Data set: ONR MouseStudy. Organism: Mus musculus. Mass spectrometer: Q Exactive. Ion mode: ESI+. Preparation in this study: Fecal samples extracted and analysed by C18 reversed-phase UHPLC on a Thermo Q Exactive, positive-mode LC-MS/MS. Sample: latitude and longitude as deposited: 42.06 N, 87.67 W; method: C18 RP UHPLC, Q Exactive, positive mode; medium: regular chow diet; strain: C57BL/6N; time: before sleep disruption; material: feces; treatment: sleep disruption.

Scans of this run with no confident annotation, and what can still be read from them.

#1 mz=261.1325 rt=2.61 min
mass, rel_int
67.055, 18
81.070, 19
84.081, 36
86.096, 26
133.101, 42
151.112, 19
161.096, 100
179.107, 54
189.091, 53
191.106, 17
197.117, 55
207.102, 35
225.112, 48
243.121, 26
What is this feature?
Mass differences fit H2O to 243.121, 2 H2O to 225.112, 3 H2O to 207.102, CH2O2 + H2O to 197.117. Small ions: 151.112 C10H15O+, 86.096 C5H12N+, 84.081 C5H10N+, 81.070 C6H9+, 67.055 C5H7+.

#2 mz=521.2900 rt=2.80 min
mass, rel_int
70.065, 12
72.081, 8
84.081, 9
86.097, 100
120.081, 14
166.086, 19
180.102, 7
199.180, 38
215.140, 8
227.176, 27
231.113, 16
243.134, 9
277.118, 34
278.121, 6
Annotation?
Small ions: 120.081 C8H10N+, 86.097 C5H12N+, 84.081 C5H10N+, 72.081 C4H10N+, 70.065 C4H8N+.

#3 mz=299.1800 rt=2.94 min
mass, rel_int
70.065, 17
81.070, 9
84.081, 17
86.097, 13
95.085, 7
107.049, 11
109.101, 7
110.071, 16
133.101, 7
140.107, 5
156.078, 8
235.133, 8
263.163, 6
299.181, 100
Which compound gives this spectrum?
Small ions: 109.101 C8H13+, 95.085 C7H11+, 86.097 C5H12N+, 84.081 C5H10N+, 81.070 C6H9+, 70.065 C4H8N+.

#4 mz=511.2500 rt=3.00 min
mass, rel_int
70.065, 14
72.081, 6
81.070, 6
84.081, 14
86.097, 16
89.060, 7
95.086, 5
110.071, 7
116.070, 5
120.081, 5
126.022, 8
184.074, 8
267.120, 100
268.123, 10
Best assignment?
Small ions: 116.070 C5H10NO2+, 95.086 C7H11+, 89.060 C4H9O2+, 86.097 C5H12N+, 84.081 C5H10N+, 81.070 C6H9+, 72.081 C4H10N+, 70.065 C4H8N+.

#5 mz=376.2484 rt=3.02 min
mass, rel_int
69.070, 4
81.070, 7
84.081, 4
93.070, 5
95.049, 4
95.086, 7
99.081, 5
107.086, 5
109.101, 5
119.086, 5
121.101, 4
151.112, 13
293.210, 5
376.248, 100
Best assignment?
Tentative formulas, best first: C22H34NO4+ (score 0.83, explains 100%). Under C22H34NO4+: main product ions: 293.210 C18H29O3+, 151.112 C10H15O+, 119.086 C9H11+, 109.101 C8H13+, 107.086 C8H11+, 99.081 C6H11O+, 95.086 C7H11+, 95.049 C6H7O+, 93.070 C7H9+, 84.081 C5H10N+, 81.070 C6H9+, 69.070 C5H9+.

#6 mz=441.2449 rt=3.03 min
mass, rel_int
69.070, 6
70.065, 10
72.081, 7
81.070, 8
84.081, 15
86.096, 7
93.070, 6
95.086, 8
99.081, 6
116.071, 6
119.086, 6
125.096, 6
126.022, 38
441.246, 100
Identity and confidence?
Small ions: 119.086 C9H11+, 116.071 C5H10NO2+, 95.086 C7H11+, 93.070 C7H9+, 86.096 C5H12N+, 84.081 C5H10N+, 81.070 C6H9+, 72.081 C4H10N+, 70.065 C4H8N+, 69.070 C5H9+.

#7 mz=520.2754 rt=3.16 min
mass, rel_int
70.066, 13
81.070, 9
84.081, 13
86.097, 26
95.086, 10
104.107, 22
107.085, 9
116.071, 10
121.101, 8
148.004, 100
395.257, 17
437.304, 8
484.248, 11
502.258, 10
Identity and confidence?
Small ions: 116.071 C5H10NO2+, 107.085 C8H11+, 104.107 C5H14NO+, 95.086 C7H11+, 86.097 C5H12N+, 84.081 C5H10N+, 81.070 C6H9+, 70.066 C4H8N+.

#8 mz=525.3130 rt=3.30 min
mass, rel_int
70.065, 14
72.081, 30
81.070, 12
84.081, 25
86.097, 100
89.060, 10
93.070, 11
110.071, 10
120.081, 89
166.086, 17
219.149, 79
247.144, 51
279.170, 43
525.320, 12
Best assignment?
Small ions: 120.081 C8H10N+, 93.070 C7H9+, 89.060 C4H9O2+, 86.097 C5H12N+, 84.081 C5H10N+, 81.070 C6H9+, 72.081 C4H10N+, 70.065 C4H8N+.

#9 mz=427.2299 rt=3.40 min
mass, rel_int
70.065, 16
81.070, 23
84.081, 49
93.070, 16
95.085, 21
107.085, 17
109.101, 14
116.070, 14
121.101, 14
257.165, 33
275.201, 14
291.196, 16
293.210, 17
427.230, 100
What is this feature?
Small ions: 116.070 C5H10NO2+, 109.101 C8H13+, 107.085 C8H11+, 95.085 C7H11+, 93.070 C7H9+, 84.081 C5H10N+, 81.070 C6H9+, 70.065 C4H8N+.

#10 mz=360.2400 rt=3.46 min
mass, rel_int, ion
81.070, 53, C6H9+
83.086, 34, C6H11+
93.070, 43, C7H9+
95.086, 93, C7H11+
109.101, 68, C8H13+
112.112, 40, C7H14N+
125.096, 41, C8H13O+
170.118, 36, C9H16NO2+
172.133, 63, C9H18NO2+
190.144, 41, C9H20NO3+
289.179, 63, C18H25O3+ (H9NO3 lost)
307.190, 34, C18H27O4+ (2 H2O + NH3 lost)
324.217, 100, C18H30NO4+ (2 H2O lost)
342.228, 76, C18H32NO5+ (H2O lost)
What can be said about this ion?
Ion C18H34NO6+, likely [M+H]+ of C18H33NO6; structure open.

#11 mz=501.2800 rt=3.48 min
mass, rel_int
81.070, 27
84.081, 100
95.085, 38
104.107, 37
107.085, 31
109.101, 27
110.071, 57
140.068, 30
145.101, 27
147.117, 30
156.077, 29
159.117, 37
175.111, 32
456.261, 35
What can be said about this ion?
Mass differences fit CH3NO to 456.261. Small ions: 159.117 C12H15+, 147.117 C11H15+, 145.101 C11H13+, 109.101 C8H13+, 107.085 C8H11+, 104.107 C5H14NO+, 95.085 C7H11+, 84.081 C5H10N+, 81.070 C6H9+.

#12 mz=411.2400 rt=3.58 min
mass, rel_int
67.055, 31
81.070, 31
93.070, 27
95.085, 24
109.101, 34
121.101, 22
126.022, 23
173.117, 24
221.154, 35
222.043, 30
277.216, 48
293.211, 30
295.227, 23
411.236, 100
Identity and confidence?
Small ions: 109.101 C8H13+, 95.085 C7H11+, 93.070 C7H9+, 81.070 C6H9+, 67.055 C5H7+. Tentative formulas, best first: C23H31N4O3+ (score 0.23, explains 100%).

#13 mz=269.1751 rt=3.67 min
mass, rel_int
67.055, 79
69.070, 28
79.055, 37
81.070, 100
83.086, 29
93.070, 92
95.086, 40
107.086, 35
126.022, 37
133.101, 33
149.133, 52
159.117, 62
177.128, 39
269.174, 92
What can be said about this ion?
Small ions: 149.133 C11H17+, 107.086 C8H11+, 95.086 C7H11+, 93.070 C7H9+, 83.086 C6H11+, 81.070 C6H9+, 79.055 C6H7+, 69.070 C5H9+, 67.055 C5H7+. Tentative formulas, best first: C16H21N4+ (score 0.11, explains 91%).

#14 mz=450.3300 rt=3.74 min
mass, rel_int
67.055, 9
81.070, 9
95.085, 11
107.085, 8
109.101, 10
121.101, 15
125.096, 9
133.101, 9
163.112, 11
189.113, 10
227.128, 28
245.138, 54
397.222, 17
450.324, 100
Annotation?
Small ions: 109.101 C8H13+, 107.085 C8H11+, 95.085 C7H11+, 81.070 C6H9+, 67.055 C5H7+.

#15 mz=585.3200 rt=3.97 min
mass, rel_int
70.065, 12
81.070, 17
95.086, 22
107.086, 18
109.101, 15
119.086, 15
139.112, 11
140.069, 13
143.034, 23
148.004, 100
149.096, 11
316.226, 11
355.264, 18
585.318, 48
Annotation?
Small ions: 119.086 C9H11+, 109.101 C8H13+, 107.086 C8H11+, 95.086 C7H11+, 81.070 C6H9+, 70.065 C4H8N+.
